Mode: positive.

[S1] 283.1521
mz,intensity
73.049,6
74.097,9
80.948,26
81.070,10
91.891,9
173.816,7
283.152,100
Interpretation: Best ion formula, uncertain: C13H24NaO5+. This ion alone may not settle the call. RT = 204 s

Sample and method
Organism or sample type: Homo sapiens
MS platform: Q Exactive
Study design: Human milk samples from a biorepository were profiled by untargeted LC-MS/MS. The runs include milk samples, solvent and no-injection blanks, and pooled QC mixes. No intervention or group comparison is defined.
Material: human milk
